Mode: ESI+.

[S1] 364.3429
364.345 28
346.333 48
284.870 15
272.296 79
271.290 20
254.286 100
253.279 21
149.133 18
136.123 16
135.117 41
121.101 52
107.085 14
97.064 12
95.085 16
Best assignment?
Mass differences fit H2O to 346.333. Small ions: 149.133 C11H17+, 135.117 C10H15+, 121.101 C9H13+, 107.085 C8H11+, 97.064 C6H9O+, 95.085 C7H11+. No formula scored well. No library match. tR 9.9 min.

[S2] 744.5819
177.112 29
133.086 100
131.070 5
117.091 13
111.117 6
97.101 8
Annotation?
[M+NH4]+ of C38H78O12; a weak lead is CCCCCCCCCCCCCCCCOCCOCCOCCOCCOCCOCCOCCOCCOCCOCCOCCO or something close to it. Likely class: Organooxygen compounds. Estimated probability 0.62. tR 9.8 min.
Annotated peaks: 177.112 C8H17O4+ | 133.086 C6H13O3+ | 131.070 C6H11O3+ | 117.091 C6H13O2+ | 111.117 C8H15+ | 97.101 C7H13+
Possible structures for C38H78O12 [M+NH4]+ (probability): CCCCCCCCCCCCCCCCOCCOCCOCCOCCOCCOCCOCCOCCOCCOCCOCCO: 0.62 | none of these: 0.38

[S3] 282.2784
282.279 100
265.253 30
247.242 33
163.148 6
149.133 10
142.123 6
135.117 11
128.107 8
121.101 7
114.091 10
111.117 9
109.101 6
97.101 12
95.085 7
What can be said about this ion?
A weak lead: FA 18:1 amide, C18H35NO, [M+H]+. Estimated probability 0.53. tR 9.5 min.
Annotated peaks: 282.279 C18H36NO+ (precursor) | 265.253 C18H33O+ (loss of NH3) | 247.242 C18H31+ (loss of H2O + NH3) | 149.133 C11H17+ (loss of C7H19NO) | 142.123 C8H16NO+ (loss of C10H20) | 135.117 C10H15+ (loss of C8H21NO) | 128.107 C7H14NO+ (loss of C11H22) | 121.101 C9H13+ (loss of C9H23NO) | 114.091 C6H12NO+ (loss of C12H24) | 111.117 C8H15+ (loss of C10H21NO) | 109.101 C8H13+ (loss of C10H23NO) | 97.101 C7H13+ (loss of C11H23NO) | 95.085 C7H11+ (loss of C11H25NO)

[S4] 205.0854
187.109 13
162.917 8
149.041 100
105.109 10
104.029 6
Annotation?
Tentative composition C12H13O3+. A better scan would help confirm this. Much of the strong signal is not assigned to this ion. tR 7.5 min.

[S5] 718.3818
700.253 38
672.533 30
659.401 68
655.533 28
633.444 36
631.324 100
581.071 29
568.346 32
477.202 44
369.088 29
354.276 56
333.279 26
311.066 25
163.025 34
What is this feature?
Tentative composition C35H62NO10P2+. Another ion of the same compound would help confirm this. tR 8.5 min.

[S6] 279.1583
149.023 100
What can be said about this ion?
C16H23O4+; most likely C16H22O4 as [M+H]+. No structure assigned. Likely class: Benzene and substituted derivatives. Estimated probability 0.77. tR 8.4 min.
Annotated peaks: 149.023 C8H5O3+ (loss of C8H18O)
Possible structures for C16H22O4 [M+H]+ (probability): Dibutyl phthalate, CCCCOC(=O)c1ccccc1C(=O)OCCCC: 0.30 | Diisobutyl phthalate, CC(C)COC(=O)c1ccccc1C(=O)OCC(C)C: 0.08 | Octyl hydrogen phthalate, CCCCCCCCOC(=O)c1ccccc1C(=O)O: 0.06 | none of these: 0.56

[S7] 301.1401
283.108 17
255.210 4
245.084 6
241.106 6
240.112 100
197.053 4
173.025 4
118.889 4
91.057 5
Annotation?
Tentative composition C16H22NaO4+. A better scan would help confirm this. Estimated probability 0.76. tR 7.6 min.
Annotated peaks: 240.112 C14H17NaO2+•

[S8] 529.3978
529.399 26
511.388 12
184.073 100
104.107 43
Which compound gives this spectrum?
Mass differences fit H2O to 511.388. Formula candidates: C32H53N2O4+ (score 0.82, explains 89%). The first would be C32H52N2O4 as [M+H]+. If C32H53N2O4+: fragment formulas: 511.388 C32H51N2O3+, 104.107 C5H14NO+. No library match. tR 8.1 min.

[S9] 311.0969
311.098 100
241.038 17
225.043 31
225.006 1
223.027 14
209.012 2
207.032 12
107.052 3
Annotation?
Likely siloxane background ion. Estimated probability 0.95. tR 8.2 min.

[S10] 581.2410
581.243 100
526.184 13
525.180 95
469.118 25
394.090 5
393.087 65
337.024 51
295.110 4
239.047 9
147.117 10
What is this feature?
Mass differences fit C4H8 to 525.180. Small ions: 147.117 C11H15+. No formula scored well. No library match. tR 7.9 min.

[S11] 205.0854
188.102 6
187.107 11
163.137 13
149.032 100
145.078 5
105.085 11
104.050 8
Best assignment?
Tentative composition C12H13O3+. A better scan would help confirm this. Much of the strong signal is not assigned to this ion. tR 9.4 min.

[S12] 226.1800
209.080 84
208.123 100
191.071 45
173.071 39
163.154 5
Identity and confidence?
The ion is C13H24NO2+. A better scan would help confirm this. Much of the strong signal is not assigned to this ion. tR 9.8 min.

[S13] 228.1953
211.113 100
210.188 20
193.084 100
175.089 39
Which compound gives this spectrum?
Tentative composition C13H26NO2+. A better scan would help confirm this. Much of the strong signal is not assigned to this ion. tR 9.8 min.

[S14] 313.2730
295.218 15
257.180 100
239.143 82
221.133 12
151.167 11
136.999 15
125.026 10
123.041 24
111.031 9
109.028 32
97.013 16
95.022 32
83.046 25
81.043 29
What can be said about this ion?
The ion is C19H37O3+. A better scan would help confirm this. Much of the strong signal is not assigned to this ion. tR 9.7 min.

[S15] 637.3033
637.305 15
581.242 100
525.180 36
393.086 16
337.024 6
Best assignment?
Tentative composition C33H51O8P2+. Another ion of the same compound would help confirm this. Estimated probability 0.71. tR 8.0 min.
Annotated peaks: 637.305 C33H51O8P2+ (precursor) | 581.242 C29H43O8P2+ (loss of C4H8) | 525.180 C25H35O8P2+ (loss of C8H16) | 393.086 C15H23O8P2+ | 337.024 C11H15O8P2+

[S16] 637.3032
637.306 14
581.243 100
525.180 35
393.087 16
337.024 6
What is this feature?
Mass differences fit C4H8 to 581.243. Formula candidates: C27H50NaO15+ (score 0.67, explains 100%); C29H49O15+ (score 0.21, explains 93%). The first would be C27H50O15 as [M+Na]+. If C27H50NaO15+: peaks explained: 581.243 C23H42NaO15+, 525.180 C19H34NaO15+, 393.087 C11H21O15+, 337.024 C7H13O15+. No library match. tR 8.4 min.

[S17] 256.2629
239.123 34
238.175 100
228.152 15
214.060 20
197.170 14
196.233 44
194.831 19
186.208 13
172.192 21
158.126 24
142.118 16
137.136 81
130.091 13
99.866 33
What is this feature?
Tentative composition C16H34NO+. A better scan would help confirm this. tR 9.3 min.

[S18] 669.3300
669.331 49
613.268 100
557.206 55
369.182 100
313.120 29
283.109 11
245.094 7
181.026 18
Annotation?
Mass differences fit C4H8 to 613.268. Formula candidates: C34H55O9P2+ (score 0.22, explains 100%). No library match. tR 9.8 min.

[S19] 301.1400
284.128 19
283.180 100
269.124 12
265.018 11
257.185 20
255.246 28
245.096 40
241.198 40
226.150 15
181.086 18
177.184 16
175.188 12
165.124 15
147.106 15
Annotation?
The ion is C16H22NaO4+. Another ion of the same compound would help confirm this. tR 9.7 min.

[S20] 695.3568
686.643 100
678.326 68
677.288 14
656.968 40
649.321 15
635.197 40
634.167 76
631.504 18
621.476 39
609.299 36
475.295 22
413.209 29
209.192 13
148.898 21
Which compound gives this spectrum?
Tentative composition C35H57N2O8P2+. Another ion of the same compound would help confirm this. Much of the strong signal is not assigned to this ion. tR 8.0 min.

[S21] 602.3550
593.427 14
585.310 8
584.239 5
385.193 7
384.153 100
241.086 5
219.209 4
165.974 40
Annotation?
[M+Na]+ of C34H49N3O5, probably Cn1c(=O)n(Cc2cc(C(C)(C)C)c(O)c(C(C)(C)C)c2)c(=O)n(Cc2cc(C(C)(C)C)c(O)c(C(C)(C)C)c2)c1=O. Likely class: Benzene and substituted derivatives. A better scan would help confirm this. Estimated probability 0.73. tR 9.2 min.
Annotated peaks: 384.153 C18H23N3NaO5+ | 241.086 C15H13O3+ | 165.974 C4HNNaO5+
Possible structures for C34H49N3O5 [M+Na]+ (probability): Cn1c(=O)n(Cc2cc(C(C)(C)C)c(O)c(C(C)(C)C)c2)c(=O)n(Cc2cc(C(C)(C)C)c(O)c(C(C)(C)C)c2)c1=O: 0.73 | none of these: 0.27

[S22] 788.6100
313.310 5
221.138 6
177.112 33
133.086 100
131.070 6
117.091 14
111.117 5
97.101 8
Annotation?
[M+NH4]+ of C40H82O13; a weak lead is CCCCCCCCCCCCCCCCOCCOCCOCCOCCOCCOCCOCCOCCOCCOCCOCCOCCO or something close to it. Likely class: Organooxygen compounds. Estimated probability 0.58. tR 9.7 min.
Annotated peaks: 313.310 C20H41O2+ | 221.138 C10H21O5+ | 177.112 C8H17O4+ | 133.086 C6H13O3+ | 131.070 C6H11O3+ | 117.091 C6H13O2+ | 111.117 C8H15+ | 97.101 C7H13+
Possible structures for C40H82O13 [M+NH4]+ (probability): CCCCCCCCCCCCCCCCOCCOCCOCCOCCOCCOCCOCCOCCOCCOCCOCCOCCO: 0.58 | CCCCCCCCC(CCCCCC)COCCOCCOCCOCCOCCOCCOCCOCCOCCOCCOCCOCCO: 0.04 | none of these: 0.38

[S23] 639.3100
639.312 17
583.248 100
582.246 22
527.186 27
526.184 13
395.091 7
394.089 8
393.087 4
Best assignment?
Mass differences fit C4H8 to 583.248. Formula candidates: C31H47N2O12+ (score 0.11, explains 71%). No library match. tR 7.9 min.

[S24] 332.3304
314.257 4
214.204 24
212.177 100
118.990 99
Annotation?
The ion is C23H42N+. A better scan would help confirm this. Much of the strong signal is not assigned to this ion. tR 7.3 min.

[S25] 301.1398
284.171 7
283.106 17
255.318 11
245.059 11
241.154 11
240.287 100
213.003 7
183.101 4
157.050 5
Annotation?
The ion is C16H22NaO4+. Another ion of the same compound would help confirm this. tR 9.2 min.

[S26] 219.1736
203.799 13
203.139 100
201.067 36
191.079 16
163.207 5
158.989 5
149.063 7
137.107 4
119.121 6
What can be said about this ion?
Tentative composition C15H23O+. A better scan would help confirm this. Much of the strong signal is not assigned to this ion. tR 9.1 min.

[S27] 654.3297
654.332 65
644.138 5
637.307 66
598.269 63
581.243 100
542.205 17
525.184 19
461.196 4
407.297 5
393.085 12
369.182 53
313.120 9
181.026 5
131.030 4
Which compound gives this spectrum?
Tentative composition C33H54NO8P2+. A better scan would help confirm this. Estimated probability 0.78. tR 7.9 min.
Annotated peaks: 654.332 C33H54NO8P2+ (precursor) | 637.307 C33H51O8P2+ (loss of NH3) | 598.269 C29H46NO8P2+ (loss of C4H8) | 581.243 C29H43O8P2+ (loss of C4H11N) | 542.205 C25H38NO8P2+ (loss of C8H16) | 393.085 C15H23O8P2+ | 369.182 C19H30O5P+ | 313.120 C15H22O5P+ | 181.026 C5H10O5P+

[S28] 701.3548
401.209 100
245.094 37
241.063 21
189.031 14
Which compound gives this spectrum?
Tentative composition C35H59O10P2+. Estimated probability 0.75. tR 8.6 min.
Annotated peaks: 401.209 C20H34O6P+ | 245.094 C11H18O4P+ | 241.063 C11H14O4P+ | 189.031 C7H10O4P+

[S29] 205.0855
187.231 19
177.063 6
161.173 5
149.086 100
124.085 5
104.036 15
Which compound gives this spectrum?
Tentative composition C12H13O3+. A better scan would help confirm this. Much of the strong signal is not assigned to this ion. tR 9.7 min.

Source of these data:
Mass spectrometer: LTQ Velos ETD
Sample: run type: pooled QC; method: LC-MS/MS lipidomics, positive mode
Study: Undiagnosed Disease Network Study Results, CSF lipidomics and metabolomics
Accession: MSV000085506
